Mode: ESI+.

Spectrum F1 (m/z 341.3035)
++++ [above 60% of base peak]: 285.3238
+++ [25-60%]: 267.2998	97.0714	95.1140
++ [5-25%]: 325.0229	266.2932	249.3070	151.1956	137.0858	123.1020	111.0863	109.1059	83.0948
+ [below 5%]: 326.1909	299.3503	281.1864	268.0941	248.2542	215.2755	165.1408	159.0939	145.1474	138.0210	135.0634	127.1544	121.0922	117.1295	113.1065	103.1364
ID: Composition C21H41O3+; not identified further. This scan alone may not settle the call. Much of the strong signal is not assigned to this ion. Elutes at 3836 s.

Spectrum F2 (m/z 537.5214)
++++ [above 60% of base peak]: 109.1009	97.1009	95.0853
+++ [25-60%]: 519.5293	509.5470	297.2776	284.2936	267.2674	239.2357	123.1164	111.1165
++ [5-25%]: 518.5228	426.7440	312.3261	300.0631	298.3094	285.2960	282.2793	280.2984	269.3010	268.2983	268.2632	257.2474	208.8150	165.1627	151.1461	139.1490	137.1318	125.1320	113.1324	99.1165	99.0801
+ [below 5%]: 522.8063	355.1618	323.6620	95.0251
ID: Candidate ion formulas, none certain: C35H69O3+, score 0.55. Top candidate: [M+H]+ of C35H68O3. Assuming C35H69O3+: peaks explained: 297.2776 C19H37O2+, 267.2674 C18H35O+, 257.2474 C16H33O2+, 239.2357 C16H31O+, 165.1627 C12H21+, 137.1318 C10H17+, 125.1320 C9H17+, 123.1164 C9H15+, 113.1324 C8H17+, 111.1165 C8H15+, 109.1009 C8H13+, 99.1165 C7H15+, 99.0801 C6H11O+, 97.1009 C7H13+, 95.0853 C7H11+. Elutes at 3843 s.

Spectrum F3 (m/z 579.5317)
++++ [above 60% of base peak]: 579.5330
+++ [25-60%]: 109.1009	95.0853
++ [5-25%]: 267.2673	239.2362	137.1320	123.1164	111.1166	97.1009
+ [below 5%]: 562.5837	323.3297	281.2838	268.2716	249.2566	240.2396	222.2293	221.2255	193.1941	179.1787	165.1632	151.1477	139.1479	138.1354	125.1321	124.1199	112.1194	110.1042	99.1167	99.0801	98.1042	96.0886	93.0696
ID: Best ion formula, uncertain: C37H71O4+. Elutes at 3847 s.
Peak assignments: 95.0853 C7H11+; 97.1009 C7H13+; 109.1009 C8H13+; 111.1166 C8H15+; 123.1164 C9H15+; 125.1321 C9H17+; 137.1320 C10H17+; 151.1477 C11H19+; 165.1632 C12H21+; 221.2255 C16H29+; 239.2362 C16H31O+; 249.2566 C18H33+; 267.2673 C18H35O+; 579.5330 precursor

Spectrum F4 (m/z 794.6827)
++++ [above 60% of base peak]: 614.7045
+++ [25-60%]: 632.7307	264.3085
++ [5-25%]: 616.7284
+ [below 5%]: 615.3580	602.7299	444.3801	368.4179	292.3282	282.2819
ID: Composition C48H92NO7+; not identified further. This scan alone may not settle the call. Much of the strong signal is not assigned to this ion. Elutes at 3848 s.

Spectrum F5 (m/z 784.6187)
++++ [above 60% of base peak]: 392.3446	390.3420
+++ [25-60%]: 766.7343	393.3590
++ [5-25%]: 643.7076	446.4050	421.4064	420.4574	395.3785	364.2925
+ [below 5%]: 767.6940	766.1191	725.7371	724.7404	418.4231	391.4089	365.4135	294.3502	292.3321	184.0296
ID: Tentatively the lipid PE 40:1 (C45H88NO8P, [M+H-H2O]+). Confidence 0.58. Elutes at 3851 s.
Peak assignments: 420.4574 C29H58N+

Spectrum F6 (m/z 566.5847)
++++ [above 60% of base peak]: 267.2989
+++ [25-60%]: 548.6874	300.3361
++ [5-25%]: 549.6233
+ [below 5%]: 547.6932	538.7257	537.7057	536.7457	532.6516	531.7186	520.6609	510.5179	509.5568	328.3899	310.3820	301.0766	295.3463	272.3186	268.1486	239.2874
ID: Composition C37H76NO2+; not identified further. This scan alone may not settle the call. Much of the strong signal is not assigned to this ion. Elutes at 3855 s.

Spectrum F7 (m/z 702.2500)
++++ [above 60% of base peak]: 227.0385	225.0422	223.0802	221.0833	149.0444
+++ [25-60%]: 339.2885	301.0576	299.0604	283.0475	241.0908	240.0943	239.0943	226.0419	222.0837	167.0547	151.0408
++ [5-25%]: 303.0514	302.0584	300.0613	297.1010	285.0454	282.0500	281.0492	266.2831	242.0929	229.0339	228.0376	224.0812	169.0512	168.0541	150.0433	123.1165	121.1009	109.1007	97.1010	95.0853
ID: Fragments with one fitting formula: 123.1165 C9H15+, 121.1009 C9H13+, 109.1007 C8H13+, 97.1010 C7H13+, 95.0853 C7H11+. Elutes at 3858 s.

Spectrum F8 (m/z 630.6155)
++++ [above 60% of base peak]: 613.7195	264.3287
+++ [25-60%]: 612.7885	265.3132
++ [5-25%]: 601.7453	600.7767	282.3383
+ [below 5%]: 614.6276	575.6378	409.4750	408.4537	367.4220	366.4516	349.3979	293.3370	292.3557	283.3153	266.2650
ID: Composition C42H80NO2+; not identified further. This scan alone may not settle the call. Much of the strong signal is not assigned to this ion. Elutes at 3860 s.

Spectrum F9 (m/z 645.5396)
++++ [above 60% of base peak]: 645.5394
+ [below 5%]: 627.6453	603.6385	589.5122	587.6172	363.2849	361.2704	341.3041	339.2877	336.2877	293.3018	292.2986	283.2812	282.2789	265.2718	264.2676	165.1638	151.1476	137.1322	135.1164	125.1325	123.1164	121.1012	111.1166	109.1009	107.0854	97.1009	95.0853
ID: Composition C39H74NaO5+; not identified further. Likely class: Glycerolipids. Confidence 0.99. Elutes at 3860 s.
Peak assignments: 95.0853 C7H11+; 97.1009 C7H13+; 107.0854 C8H11+; 109.1009 C8H13+; 111.1166 C8H15+; 121.1012 C9H13+; 123.1164 C9H15+; 125.1325 C9H17+; 135.1164 C10H15+; 137.1322 C10H17+; 151.1476 C11H19+; 165.1638 C12H21+; 341.3041 C21H41O3+; 361.2704 C21H38NaO3+; 363.2849 C21H40NaO3+; 589.5122 C36H70NaO4+ (loss of C3H4O); 645.5394 precursor

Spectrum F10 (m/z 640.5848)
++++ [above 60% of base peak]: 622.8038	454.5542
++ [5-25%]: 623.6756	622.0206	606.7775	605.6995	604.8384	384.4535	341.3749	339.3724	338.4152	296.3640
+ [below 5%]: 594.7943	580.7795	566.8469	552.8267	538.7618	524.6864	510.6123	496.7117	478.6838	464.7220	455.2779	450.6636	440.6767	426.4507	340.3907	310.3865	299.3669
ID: Best ion formula, uncertain: C39H78NO5+. Much of the strong signal is not assigned to this ion. Elutes at 3862 s.

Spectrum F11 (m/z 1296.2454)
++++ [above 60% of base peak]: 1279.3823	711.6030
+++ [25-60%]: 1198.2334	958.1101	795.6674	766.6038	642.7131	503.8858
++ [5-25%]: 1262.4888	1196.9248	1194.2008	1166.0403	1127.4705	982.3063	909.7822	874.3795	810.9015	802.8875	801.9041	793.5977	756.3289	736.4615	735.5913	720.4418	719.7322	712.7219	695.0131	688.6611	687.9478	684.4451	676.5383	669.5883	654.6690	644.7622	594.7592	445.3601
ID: Best ion formula, uncertain: C84H163N2O6+. Another ion of the same compound would help confirm this. Much of the strong signal is not assigned to this ion. Elutes at 3866 s.

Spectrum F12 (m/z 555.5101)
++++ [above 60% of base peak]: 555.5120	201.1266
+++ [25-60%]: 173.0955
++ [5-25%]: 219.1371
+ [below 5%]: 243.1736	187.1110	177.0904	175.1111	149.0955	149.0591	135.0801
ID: Candidate ion formulas, none certain: C38H67O2+, score 0.89. Assuming C38H67O2+: fragments: 219.1371 C14H19O2+, 201.1266 C14H17O+, 173.0955 C12H13O+. Elutes at 3869 s.

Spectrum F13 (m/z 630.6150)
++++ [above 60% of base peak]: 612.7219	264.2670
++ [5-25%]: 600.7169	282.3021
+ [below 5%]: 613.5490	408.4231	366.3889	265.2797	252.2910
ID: Composition C42H80NO2+; not identified further. This scan alone may not settle the call. Much of the strong signal is not assigned to this ion. Elutes at 3870 s.

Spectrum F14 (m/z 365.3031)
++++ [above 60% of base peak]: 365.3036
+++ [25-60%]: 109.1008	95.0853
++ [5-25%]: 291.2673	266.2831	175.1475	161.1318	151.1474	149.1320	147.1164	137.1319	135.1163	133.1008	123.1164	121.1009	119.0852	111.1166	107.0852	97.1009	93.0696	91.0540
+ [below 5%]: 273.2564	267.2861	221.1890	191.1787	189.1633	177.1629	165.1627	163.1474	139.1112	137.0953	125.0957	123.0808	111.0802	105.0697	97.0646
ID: Tentatively the lipid MG 20:2 (C23H42O4, [M+H-H2O]+). Confidence 0.50. Elutes at 3874 s.
Peak assignments: 91.0540 C7H7+; 93.0696 C7H9+; 95.0853 C7H11+; 97.0646 C6H9O+; 97.1009 C7H13+; 105.0697 C8H9+; 107.0852 C8H11+; 109.1008 C8H13+; 111.0802 C7H11O+; 111.1166 C8H15+; 119.0852 C9H11+; 121.1009 C9H13+; 123.1164 C9H15+; 125.0957 C8H13O+; 133.1008 C10H13+; 135.1163 C10H15+; 137.0953 C9H13O+; 137.1319 C10H17+; 139.1112 C9H15O+; 147.1164 C11H15+; 149.1320 C11H17+; 151.1474 C11H19+; 161.1318 C12H17+; 163.1474 C12H19+; 165.1627 C12H21+; 175.1475 C13H19+; 177.1629 C13H21+; 189.1633 C14H21+; 191.1787 C14H23+; 273.2564 C20H33+ (loss of C3H8O3); 291.2673 C20H35O+ (loss of C3H6O2); 365.3036 precursor

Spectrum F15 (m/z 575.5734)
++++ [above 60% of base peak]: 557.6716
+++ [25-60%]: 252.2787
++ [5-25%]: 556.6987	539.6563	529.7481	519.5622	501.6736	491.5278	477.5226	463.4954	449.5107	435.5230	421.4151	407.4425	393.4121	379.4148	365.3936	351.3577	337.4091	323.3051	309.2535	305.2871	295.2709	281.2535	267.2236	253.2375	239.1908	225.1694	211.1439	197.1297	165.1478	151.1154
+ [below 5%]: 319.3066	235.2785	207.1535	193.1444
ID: Composition C39H75O2+; not identified further. Another ion of the same compound would help confirm this. Much of the strong signal is not assigned to this ion. Elutes at 3876 s.

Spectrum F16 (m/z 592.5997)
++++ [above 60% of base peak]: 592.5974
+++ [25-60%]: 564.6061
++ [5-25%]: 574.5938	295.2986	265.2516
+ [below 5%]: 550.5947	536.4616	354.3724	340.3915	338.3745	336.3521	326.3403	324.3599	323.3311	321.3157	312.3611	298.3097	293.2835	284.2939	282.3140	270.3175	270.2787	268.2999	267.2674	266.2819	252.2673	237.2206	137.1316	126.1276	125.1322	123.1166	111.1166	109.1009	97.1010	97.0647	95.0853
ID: C39H78NO2+; most likely C39H77NO2 as [M+H]+. No structure assigned. Confidence 0.71. Elutes at 3877 s.
Peak assignments: 95.0853 C7H11+; 97.0647 C6H9O+; 97.1010 C7H13+; 109.1009 C8H13+; 111.1166 C8H15+; 123.1166 C9H15+; 125.1322 C9H17+; 126.1276 C8H16N+; 137.1316 C10H17+; 237.2206 C16H29O+; 252.2673 C17H34N+; 265.2516 C18H33O+; 267.2674 C18H35O+; 293.2835 C20H37O+; 295.2986 C20H39O+; 298.3097 C19H40NO+; 312.3611 C21H46N+; 324.3599 C22H46N+; 326.3403 C21H44NO+; 354.3724 C23H48NO+; 564.6061 C38H78NO+ (loss of CO); 574.5938 C39H76NO+ (loss of H2O); 592.5974 precursor

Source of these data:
Organism or sample type: Homo sapiens
Mass spectrometer: LTQ Orbitrap Velos
Sample metadata: treatment: mock infection; material: primary human airway epithelial cells; time: 0 h; method: lipidomics LC-MS/MS positive mode, HSS T3 column, LTQ Orbitrap Velos
Project: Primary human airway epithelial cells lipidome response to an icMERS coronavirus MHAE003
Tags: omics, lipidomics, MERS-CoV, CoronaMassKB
